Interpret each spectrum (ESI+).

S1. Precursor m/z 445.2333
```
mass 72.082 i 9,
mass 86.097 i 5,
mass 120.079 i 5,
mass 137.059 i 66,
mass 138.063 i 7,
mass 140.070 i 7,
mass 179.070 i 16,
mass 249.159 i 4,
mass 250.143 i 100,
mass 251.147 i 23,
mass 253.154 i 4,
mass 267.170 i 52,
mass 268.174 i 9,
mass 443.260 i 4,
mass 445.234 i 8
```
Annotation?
Tentatively JBIR-94, COc1cc(CCC(=O)NCCCCNC(=O)CCc2ccc(O)c(OC)c2)ccc1O (C24H32N2O6, [M+H]+). RT = 3.9 min.
Assigned peaks: 86.097: C5H12N+; 120.079: C8H10N+; 137.059: C8H9O2+; 140.070: C7H10NO2+; 179.070: C10H11O3+; 249.159: C14H21N2O2+; 250.143: C14H20NO3+; 267.170: C14H23N2O3+; 445.234: C24H33N2O6+ precursor
Ranked candidates for C24H32N2O6 [M+H]+: JBIR-94, COc1cc(CCC(=O)NCCCCNC(=O)CCc2ccc(O)c(OC)c2)ccc1O, p=0.65; other, p=0.35

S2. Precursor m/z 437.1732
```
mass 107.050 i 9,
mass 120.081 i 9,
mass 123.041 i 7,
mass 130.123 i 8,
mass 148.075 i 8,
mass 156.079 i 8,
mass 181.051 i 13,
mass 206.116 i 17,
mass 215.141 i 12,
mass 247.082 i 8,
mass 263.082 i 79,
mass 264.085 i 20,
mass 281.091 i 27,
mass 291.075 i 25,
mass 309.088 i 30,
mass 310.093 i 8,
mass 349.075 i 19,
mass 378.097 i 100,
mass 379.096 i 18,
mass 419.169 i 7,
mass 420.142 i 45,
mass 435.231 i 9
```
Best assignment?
Losses from the precursor: C3H9N to 378.097. Ranked ion formulas (unconfirmed): C21H29N2O6S+, score 0.09. RT = 3.9 min

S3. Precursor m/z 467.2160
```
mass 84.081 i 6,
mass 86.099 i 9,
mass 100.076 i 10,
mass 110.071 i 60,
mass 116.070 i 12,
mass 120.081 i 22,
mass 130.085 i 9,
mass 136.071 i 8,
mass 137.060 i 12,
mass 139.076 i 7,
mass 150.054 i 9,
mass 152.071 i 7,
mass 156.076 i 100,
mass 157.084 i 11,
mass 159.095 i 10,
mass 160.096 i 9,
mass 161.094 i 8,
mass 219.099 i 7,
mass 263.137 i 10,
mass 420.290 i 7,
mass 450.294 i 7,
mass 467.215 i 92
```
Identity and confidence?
Likely formula C24H32N2O6 ([M+Na]+, ion C24H32N2NaO6+). Another ion of the same compound would help confirm this. RT = 3.9 min.
Assigned peaks: 84.081: C5H10N+; 100.076: C5H10NO+; 116.070: C5H10NO2+; 120.081: C8H10N+; 130.085: C6H12NO2+; 137.060: C8H9O2+; 139.076: C8H11O2+; 150.054: C8H8NO2+; 152.071: C8H10NO2+; 156.076: C9H11NNa+; 160.096: C7H14NO3+; 467.215: C24H32N2NaO6+ precursor

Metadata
Source: Mus musculus
Instrument: maXis
Preparation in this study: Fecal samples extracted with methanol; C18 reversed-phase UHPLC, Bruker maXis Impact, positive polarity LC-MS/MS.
Extract: methanol
Method: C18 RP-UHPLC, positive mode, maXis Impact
Material: feces
Project: SEED Mouse Fecal
